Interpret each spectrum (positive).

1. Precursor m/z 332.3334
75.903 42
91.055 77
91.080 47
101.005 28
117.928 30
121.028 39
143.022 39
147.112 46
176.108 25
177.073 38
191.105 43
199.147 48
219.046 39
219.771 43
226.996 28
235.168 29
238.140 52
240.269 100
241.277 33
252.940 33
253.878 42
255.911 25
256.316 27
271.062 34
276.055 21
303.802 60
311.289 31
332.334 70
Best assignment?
[M]+ of C23H42N; probably Benzyl-dimethyl-tetradecylammonium, CCCCCCCCCCCCCC[N+](C)(C)Cc1ccccc1 or a near isomer. Some main peaks are unassigned, so the spectrum may be mixed. Eluted at 5.9 min.

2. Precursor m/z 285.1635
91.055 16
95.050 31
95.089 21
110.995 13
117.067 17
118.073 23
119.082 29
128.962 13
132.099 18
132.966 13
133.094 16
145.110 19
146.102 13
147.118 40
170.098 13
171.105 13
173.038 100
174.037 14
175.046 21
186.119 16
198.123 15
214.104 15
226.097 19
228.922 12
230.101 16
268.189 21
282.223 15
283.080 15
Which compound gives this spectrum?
The ion is C15H26O3P+. A better scan would help confirm this. Some main peaks are unassigned, so the spectrum may be mixed. Eluted at 5.9 min.

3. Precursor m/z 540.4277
83.989 7
102.027 10
102.091 23 C5H12NO+
102.110 9
123.117 20 C9H15+
128.107 7 C7H14NO+
136.875 7
143.018 9
224.994 9
254.767 7
256.823 8
262.113 14
276.346 8
283.189 9 C16H27O4+
283.263 71 C18H35O2+
284.265 39
300.289 8 C18H38NO2+
301.323 9
340.321 100 C21H42NO2+
341.324 29
341.363 8
341.941 8
366.343 12
367.342 10
413.929 8
423.418 8 C28H55O2+
432.935 8
540.431 8
Which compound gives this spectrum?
Tentative composition C31H58NO6+. Confidence 0.57. Eluted at 6.1 min.

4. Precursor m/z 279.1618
93.032 4 C6H5O+
99.125 4
113.032 4
121.029 22 C7H5O2+
122.032 4
130.072 4
134.090 3
136.008 4
140.874 3
148.964 4
149.023 100 C8H5O3+
149.053 6
150.026 10
151.026 4
160.996 4
170.073 3
174.096 5
174.903 3
235.076 3
235.112 3
236.050 3
Which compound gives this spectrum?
Tentative composition C16H23O4+. A better scan would help confirm this. Confidence 0.82. Eluted at 6.2 min.
Ranked candidates for C16H22O4 [M+H]+: Dibutyl phthalate, CCCCOC(=O)c1ccccc1C(=O)OCCCC, p=0.25 | Diisobutyl phthalate, CC(C)COC(=O)c1ccccc1C(=O)OCC(C)C, p=0.03 | something else, p=0.72

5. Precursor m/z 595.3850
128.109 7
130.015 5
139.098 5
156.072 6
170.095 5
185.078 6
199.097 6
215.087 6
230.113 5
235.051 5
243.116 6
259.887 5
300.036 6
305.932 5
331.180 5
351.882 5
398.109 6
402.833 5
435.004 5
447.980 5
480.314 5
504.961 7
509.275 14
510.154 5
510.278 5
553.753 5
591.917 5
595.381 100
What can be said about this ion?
Tentative composition C33H55O9+. A better scan would help confirm this. Eluted at 6.2 min.

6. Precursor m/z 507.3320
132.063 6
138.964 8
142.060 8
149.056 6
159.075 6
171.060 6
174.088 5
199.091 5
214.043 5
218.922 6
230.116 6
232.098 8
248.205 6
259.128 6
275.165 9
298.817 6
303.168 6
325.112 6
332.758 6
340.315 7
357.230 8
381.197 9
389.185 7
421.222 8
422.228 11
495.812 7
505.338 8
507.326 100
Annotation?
Tentative composition C29H47O7+. A better scan would help confirm this. Eluted at 6.2 min.

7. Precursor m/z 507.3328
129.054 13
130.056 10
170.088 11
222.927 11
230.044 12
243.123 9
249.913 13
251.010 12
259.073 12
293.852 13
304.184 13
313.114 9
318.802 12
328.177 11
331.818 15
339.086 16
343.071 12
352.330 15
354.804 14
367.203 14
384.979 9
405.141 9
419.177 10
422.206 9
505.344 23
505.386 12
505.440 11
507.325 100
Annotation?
Tentative composition C29H47O7+. A better scan would help confirm this. Some main peaks are unassigned, so the spectrum may be mixed. Eluted at 6.3 min.

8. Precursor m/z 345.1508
195.078 36 C14H11O+
215.083 24 C17H11+
227.083 29 C18H11+
228.095 41
239.087 42 C19H11+
240.091 32
241.104 24
244.092 23
255.080 46 C19H11O+ loss of C4H10O2
256.087 60
258.105 26
259.114 46
268.087 27
269.094 33 C20H13O+ loss of C3H8O2
271.111 50 C20H15O+ loss of C3H6O2
272.083 49
283.115 24
284.084 46
287.109 79 C20H15O2+ loss of C3H6O
298.096 35
299.106 100 C21H15O2+ loss of C2H6O
300.112 26
301.120 36 C21H17O2+ loss of C2H4O
314.130 49
315.099 45 C21H15O3+ loss of C2H6
315.132 23
329.121 26
330.124 26
Which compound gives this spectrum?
Tentative composition C23H21O3+. Possibly formed in the source. Confidence 0.74. Eluted at 6.5 min.

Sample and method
Instrument: maXis
Run details: dose: 10 µM; run type: standard; extract: methanol
Data set: NIH Pharmacologically Active Library
